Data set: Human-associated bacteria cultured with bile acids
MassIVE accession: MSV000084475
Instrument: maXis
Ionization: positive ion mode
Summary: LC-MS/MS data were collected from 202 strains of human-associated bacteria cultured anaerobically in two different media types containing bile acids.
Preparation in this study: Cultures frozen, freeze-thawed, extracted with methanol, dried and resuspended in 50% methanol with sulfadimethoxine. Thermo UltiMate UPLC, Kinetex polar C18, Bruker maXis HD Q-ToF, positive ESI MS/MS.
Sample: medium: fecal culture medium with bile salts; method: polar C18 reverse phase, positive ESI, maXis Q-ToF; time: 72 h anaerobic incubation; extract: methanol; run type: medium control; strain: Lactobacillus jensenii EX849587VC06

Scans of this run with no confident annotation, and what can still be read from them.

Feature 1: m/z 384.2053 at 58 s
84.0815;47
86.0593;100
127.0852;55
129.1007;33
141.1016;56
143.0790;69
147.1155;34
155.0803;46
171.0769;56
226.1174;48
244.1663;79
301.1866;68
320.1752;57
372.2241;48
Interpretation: By mass alone: 86.0593 C4H8NO+, 84.0815 C5H10N+. No confident formula. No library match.

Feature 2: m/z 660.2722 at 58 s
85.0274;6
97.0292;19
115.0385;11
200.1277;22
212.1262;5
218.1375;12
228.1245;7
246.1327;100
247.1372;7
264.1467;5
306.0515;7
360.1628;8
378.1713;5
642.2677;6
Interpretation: By mass alone: 115.0385 C5H7O3+, 97.0292 C5H5O2+. No confident formula. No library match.

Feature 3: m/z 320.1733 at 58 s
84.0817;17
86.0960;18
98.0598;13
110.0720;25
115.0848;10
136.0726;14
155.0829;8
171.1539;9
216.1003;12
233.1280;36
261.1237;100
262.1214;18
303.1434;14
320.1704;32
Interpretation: [M+H]+ of C15H21N5O3; a weak lead is N=C(N)NCCCC1NC(=O)C(Cc2ccc(O)cc2)NC1=O or something close to it. (p = 0.59).
Peak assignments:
- 84.0817 = C5H10N+
- 86.0960 = C5H12N+
- 98.0598 = C5H8NO+
- 110.0720 = C5H8N3+
- 136.0726 = C3H10N3O3+
- 216.1003 = C11H12N4O+•
- 233.1280 = C13H17N2O2+
- 261.1237 = C14H17N2O3+
- 303.1434 = C15H19N4O3+
- 320.1704 = C15H22N5O3+ precursor
Possible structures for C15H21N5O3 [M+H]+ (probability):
- N=C(N)NCCCC1NC(=O)C(Cc2ccc(O)cc2)NC1=O 59%
- not listed 41%

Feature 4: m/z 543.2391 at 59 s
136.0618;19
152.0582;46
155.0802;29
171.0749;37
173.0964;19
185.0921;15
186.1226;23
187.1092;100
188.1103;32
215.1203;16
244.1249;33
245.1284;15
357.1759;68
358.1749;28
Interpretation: Ion formula probably C22H35N6O10+. This scan alone may not settle the call. (p = 0.71).
Peak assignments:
- 136.0618 = C5H6N5+
- 152.0582 = C7H8N2O2+•
- 155.0802 = C5H9N5O+•
- 171.0749 = C5H9N5O2+•
- 173.0964 = C12H13O+
- 185.0921 = C8H13N2O3+
- 244.1249 = C5H18N5O6+
- 358.1749 = C19H24N3O4+

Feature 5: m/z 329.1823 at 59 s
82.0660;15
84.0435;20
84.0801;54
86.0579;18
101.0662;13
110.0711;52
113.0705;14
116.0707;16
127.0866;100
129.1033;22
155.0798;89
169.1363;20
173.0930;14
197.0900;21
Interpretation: Ion formula probably C14H25N4O5+. (p = 0.55).
Peak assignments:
- 82.0660 = C5H8N+
- 84.0435 = C4H6NO+
- 84.0801 = C5H10N+
- 110.0711 = C5H8N3+
- 113.0705 = C5H9N2O+
- 116.0707 = C5H10NO2+
- 127.0866 = C6H11N2O+
- 173.0930 = C7H13N2O3+

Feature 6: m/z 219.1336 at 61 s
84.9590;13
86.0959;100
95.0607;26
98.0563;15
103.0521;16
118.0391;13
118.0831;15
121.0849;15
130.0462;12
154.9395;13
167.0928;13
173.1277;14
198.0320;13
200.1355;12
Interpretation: Ion C9H19N2O4+, likely [M+H]+ of C9H18N2O4; structure open.

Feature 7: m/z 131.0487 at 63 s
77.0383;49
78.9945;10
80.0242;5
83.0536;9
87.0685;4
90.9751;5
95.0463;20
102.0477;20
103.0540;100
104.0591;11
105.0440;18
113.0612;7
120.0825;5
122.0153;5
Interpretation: Ion formula C9H7O+; adduct and structure open. This scan alone may not settle the call. (p = 0.98).
Peak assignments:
- 77.0383 = C6H5+
- 103.0540 = C8H7+

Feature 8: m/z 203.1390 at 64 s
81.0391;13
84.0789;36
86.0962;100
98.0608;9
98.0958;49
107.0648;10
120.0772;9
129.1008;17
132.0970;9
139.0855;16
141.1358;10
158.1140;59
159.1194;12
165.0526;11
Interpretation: Ion formula C9H19N2O3+; adduct and structure open.

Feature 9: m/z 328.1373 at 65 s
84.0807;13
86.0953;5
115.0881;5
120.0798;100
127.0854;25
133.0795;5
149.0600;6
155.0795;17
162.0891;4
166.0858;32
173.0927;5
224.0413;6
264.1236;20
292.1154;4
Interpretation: Ion formula probably C15H22NO7+. This scan alone may not settle the call. (p = 0.88).
Peak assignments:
- 84.0807 = C5H10N+
- 120.0798 = C8H10N+
- 149.0600 = C9H9O2+
- 166.0858 = C9H12NO2+
- 264.1236 = C14H18NO4+

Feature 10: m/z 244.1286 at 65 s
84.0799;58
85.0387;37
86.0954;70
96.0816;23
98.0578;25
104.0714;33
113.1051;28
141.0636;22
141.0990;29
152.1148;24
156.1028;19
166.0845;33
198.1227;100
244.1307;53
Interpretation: Ion formula probably C10H18N3O4+. This scan alone may not settle the call. (p = 0.86).
Peak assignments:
- 84.0799 = C5H10N+
- 85.0387 = C3H5N2O+
- 86.0954 = C5H12N+
- 96.0816 = C6H10N+
- 104.0714 = C4H10NO2+
- 156.1028 = C8H14NO2+
- 198.1227 = C9H16N3O2+
- 244.1307 = C10H18N3O4+ precursor

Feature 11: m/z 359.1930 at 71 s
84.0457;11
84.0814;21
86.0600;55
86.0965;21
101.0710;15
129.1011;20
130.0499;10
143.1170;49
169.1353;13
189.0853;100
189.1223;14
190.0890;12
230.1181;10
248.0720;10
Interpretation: Ion C15H27N4O6+, likely [M+H]+ of C15H26N4O6; structure open. This scan alone may not settle the call. (p = 0.92).
Peak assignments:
- 84.0814 = C5H10N+
- 86.0600 = C4H8NO+
- 86.0965 = C5H12N+
- 101.0710 = C4H9N2O+
- 130.0499 = C5H8NO3+
- 143.1170 = C7H15N2O+
- 189.1223 = C8H17N2O3+
- 230.1181 = C14H16NO2+
Possible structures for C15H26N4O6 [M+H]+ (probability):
- CC(C)CC(NC(=O)CN)C(=O)N1CC(O)CC1C(=O)NCC(=O)O (in silico) 9%
- CCC(C)C(NC(=O)CN)C(=O)N1CC(O)CC1C(=O)NCC(=O)O (in silico) 4%
- not listed 87%

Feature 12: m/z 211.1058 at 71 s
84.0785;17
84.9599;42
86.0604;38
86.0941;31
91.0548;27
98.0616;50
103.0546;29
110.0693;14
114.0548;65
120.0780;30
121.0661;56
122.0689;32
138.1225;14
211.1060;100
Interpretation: Ion formula C8H16N2NaO3+; adduct and structure open. Another ion of the same compound would help confirm this.

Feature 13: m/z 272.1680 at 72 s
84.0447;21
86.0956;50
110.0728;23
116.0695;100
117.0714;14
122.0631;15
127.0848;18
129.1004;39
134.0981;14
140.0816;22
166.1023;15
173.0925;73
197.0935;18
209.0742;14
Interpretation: By mass alone: 86.0956 C5H12N+, 84.0447 C4H6NO+. No confident formula. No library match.

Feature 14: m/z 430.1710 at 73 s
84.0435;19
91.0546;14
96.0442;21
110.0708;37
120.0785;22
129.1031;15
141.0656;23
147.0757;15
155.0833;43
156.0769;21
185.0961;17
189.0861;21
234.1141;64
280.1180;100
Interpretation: Ion formula C19H28NO10+; adduct and structure open. This scan alone may not settle the call.

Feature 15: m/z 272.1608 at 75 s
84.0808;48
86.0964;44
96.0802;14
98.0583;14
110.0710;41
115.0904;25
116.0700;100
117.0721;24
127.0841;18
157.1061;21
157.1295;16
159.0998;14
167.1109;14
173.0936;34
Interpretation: Ion formula probably C12H22N3O4+. This scan alone may not settle the call.

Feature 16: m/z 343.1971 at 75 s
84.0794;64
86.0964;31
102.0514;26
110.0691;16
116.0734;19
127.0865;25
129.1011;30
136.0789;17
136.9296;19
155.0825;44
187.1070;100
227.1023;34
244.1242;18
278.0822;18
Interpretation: Ion formula probably C15H27N4O5+. This scan alone may not settle the call.

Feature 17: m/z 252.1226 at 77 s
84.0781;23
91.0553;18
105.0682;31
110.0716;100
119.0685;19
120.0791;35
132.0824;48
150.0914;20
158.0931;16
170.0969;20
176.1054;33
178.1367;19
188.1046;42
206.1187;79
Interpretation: Ion C13H18NO4+, likely [M+H]+ of C13H17NO4; structure open. This scan alone may not settle the call. (p = 0.71).
Peak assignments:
- 150.0914 = C9H12NO+
- 170.0969 = C12H12N+
- 206.1187 = C12H16NO2+

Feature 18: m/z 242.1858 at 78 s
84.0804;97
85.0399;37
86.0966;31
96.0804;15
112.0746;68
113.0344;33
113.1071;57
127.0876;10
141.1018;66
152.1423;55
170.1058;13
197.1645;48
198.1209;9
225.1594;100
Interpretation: Ion C12H24N3O2+, likely [M+H]+ of C12H23N3O2; structure open. (p = 0.84).
Peak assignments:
- 84.0804 = C5H10N+
- 85.0399 = C3H5N2O+
- 86.0966 = C5H12N+
- 96.0804 = C6H10N+
- 113.0344 = C4H5N2O2+
- 113.1071 = C6H13N2+
- 141.1018 = C7H13N2O+
- 197.1645 = C11H21N2O+
- 225.1594 = C12H21N2O2+
Possible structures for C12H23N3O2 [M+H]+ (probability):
- 3-(4-aminobutyl)-6-(2-methylpropyl)piperazine-2,5-dione, CC(C)CC1NC(=O)C(CCCCN)NC1=O 27%
- 3-(4-aminobutyl)-6-[(2S)-butan-2-yl]piperazine-2,5-dione, CCC(C)C1NC(=O)C(CCCCN)NC1=O (in silico) 8%
- not listed 65%

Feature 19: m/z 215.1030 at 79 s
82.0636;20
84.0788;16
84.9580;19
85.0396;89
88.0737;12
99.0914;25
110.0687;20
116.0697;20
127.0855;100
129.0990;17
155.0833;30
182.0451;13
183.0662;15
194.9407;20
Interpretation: Ion formula probably C9H15N2O4+.

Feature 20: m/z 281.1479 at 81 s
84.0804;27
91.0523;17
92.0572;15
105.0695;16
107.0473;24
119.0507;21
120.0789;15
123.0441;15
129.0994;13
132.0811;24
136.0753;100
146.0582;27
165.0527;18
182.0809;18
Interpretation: Ion C14H21N2O4+, likely [M+H]+ of C14H20N2O4; structure open. This scan alone may not settle the call. (p = 0.78).
Peak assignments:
- 84.0804 = C5H10N+
- 105.0695 = C8H9+
- 123.0441 = C7H7O2+
- 132.0811 = C9H10N+
- 136.0753 = C8H10NO+
- 182.0809 = C9H12NO3+

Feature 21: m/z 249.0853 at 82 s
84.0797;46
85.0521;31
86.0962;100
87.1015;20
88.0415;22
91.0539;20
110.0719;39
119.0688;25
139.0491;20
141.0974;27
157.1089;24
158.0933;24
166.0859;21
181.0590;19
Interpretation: Ion formula probably C10H14N2NaO4+. This scan alone may not settle the call.

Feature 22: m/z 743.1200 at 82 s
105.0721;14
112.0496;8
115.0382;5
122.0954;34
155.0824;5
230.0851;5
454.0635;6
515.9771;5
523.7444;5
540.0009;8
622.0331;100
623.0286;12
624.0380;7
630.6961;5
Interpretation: By mass alone: 115.0382 C5H7O3+, 112.0496 C4H6N3O+. No confident formula. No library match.

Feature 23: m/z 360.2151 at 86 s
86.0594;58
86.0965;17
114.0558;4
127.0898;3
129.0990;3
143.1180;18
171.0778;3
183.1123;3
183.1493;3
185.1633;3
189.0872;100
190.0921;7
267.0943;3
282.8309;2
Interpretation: Ion C16H30N3O6+, likely [M+H]+ of C16H29N3O6; structure open. This scan alone may not settle the call. (p = 0.70).
Peak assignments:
- 86.0594 = C4H8NO+
- 86.0965 = C5H12N+
- 143.1180 = C7H15N2O+
- 189.0872 = C7H13N2O4+
Possible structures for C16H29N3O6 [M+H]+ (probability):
- Ile-Val-Glu, CCC(C)C(N)C(=O)NC(C(=O)NC(CCC(=O)O)C(=O)O)C(C)C 17%
- Leu-Val-Glu, CC(C)CC(N)C(=O)NC(C(=O)NC(CCC(=O)O)C(=O)O)C(C)C 11%
- Val-Ile-Glu, CCC(C)C(NC(=O)C(N)C(C)C)C(=O)NC(CCC(=O)O)C(=O)O 8%
- Val-Leu-Glu, CC(C)CC(NC(=O)C(N)C(C)C)C(=O)NC(CCC(=O)O)C(=O)O 4%
- not listed 60%

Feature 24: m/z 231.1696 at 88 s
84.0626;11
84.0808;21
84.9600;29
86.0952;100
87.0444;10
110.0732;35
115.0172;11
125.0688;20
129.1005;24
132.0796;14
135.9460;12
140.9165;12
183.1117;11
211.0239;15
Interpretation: Ion formula C11H23N2O3+; adduct and structure open. This scan alone may not settle the call.

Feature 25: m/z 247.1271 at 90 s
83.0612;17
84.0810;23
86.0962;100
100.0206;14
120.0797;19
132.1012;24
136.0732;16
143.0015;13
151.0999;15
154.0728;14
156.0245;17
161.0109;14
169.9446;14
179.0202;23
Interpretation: By mass alone: 86.0962 C5H12N+, 84.0810 C5H10N+, 83.0612 C4H7N2+. No confident formula. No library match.

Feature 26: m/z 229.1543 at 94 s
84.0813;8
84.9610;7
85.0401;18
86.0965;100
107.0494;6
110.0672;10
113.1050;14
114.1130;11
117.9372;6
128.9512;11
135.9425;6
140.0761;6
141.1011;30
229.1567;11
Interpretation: Ion formula probably C11H21N2O3+. (p = 0.57).
Peak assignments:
- 84.0813 = C5H10N+
- 85.0401 = C3H5N2O+
- 86.0965 = C5H12N+
- 107.0494 = C7H7O+
- 229.1567 = C11H21N2O3+ precursor

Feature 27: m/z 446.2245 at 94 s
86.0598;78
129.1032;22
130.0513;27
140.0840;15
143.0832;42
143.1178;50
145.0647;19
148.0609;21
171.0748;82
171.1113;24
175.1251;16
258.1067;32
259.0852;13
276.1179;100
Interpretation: Ion C18H32N5O8+, likely [M+H]+ of C18H31N5O8; structure open. (p = 0.84).
Peak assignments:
- 86.0598 = C4H8NO+
- 129.1032 = C6H13N2O+
- 143.1178 = C7H15N2O+
- 145.0647 = C10H9O+
- 171.0748 = C5H9N5O2+•
- 276.1179 = C10H18N3O6+

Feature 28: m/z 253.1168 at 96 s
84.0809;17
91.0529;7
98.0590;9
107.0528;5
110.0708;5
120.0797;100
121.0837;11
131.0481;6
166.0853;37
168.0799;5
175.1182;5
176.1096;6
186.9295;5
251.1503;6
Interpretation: Ion formula C12H17N2O4+; adduct and structure open. This scan alone may not settle the call.

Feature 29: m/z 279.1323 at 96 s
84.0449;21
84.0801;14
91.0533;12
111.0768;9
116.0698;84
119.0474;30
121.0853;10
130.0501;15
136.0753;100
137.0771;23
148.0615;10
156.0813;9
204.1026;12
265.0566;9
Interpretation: Ion C14H19N2O4+, likely [M+H]+ of C14H18N2O4; structure open. Likely class: Carboxylic acids and derivatives. This scan alone may not settle the call. (p = 0.83).
Peak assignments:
- 84.0449 = C4H6NO+
- 84.0801 = C5H10N+
- 91.0533 = C7H7+
- 116.0698 = C5H10NO2+
- 121.0853 = C5H13O3+
- 130.0501 = C5H8NO3+
- 136.0753 = C8H10NO+
- 156.0813 = C11H10N+
- 204.1026 = C12H14NO2+
Possible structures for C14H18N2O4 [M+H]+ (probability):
- tyrosyl-proline, NC(Cc1ccc(O)cc1)C(=O)N1CCCC1C(=O)O 12%
- not listed 88%
